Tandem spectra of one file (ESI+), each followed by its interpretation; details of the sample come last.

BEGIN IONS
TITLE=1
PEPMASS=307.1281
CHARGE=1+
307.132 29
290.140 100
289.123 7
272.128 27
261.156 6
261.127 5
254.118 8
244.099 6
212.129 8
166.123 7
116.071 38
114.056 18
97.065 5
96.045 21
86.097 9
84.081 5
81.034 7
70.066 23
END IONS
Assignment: Tentative composition C15H19N2O5+. A better scan would help confirm this. Elutes at 7.0 min.

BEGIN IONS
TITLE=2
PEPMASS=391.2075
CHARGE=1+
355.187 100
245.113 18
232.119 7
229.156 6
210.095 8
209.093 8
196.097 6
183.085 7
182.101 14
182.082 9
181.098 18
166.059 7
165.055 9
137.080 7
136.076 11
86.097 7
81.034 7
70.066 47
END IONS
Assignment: Precursor loses 2 H2O to 355.187. Tentative formulas, best first: C17H31N2O8+ (score 0.85, explains 73%). The first would be C17H30N2O8 as [M+H]+. Under C17H31N2O8+: fragments: 355.187 C17H27N2O6+, 245.113 C10H17N2O5+, 232.119 C10H18NO5+, 229.156 C11H21N2O3+, 209.093 C10H13N2O3+, 196.097 C10H14NO3+, 182.082 C9H12NO3+, 181.098 C9H13N2O2+, 165.055 C9H9O3+, 136.076 C8H10NO+, 86.097 C5H12N+, 81.034 C5H5O+, 70.066 C4H8N+. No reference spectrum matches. Elutes at 7.0 min.

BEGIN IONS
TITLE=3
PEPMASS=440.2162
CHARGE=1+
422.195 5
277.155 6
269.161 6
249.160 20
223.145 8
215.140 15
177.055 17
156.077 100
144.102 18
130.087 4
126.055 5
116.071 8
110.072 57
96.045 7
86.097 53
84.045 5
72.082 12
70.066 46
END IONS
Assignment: Fragments with one fitting formula: 156.077 C6H10N3O2+, 144.102 C7H14NO2+, 116.071 C5H10NO2+, 110.072 C5H8N3+, 96.045 C5H6NO+, 86.097 C5H12N+, 72.082 C4H10N+, 70.066 C4H8N+. Formula: undetermined. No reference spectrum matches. Elutes at 7.0 min.

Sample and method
Source given for the study: cereal vinegar sediment (food)
MS platform: Q Exactive HF-X
Preparation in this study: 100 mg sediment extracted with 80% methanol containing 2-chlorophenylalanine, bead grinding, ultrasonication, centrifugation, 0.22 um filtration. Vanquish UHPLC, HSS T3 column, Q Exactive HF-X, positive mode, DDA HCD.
Sample metadata: method: positive mode, HSS T3, Q Exactive HF-X; extract: 80% methanol; material: cereal vinegar sediment
Title: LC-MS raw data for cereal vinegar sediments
Tags: cereal vinegar sediment, LC-MS
Repository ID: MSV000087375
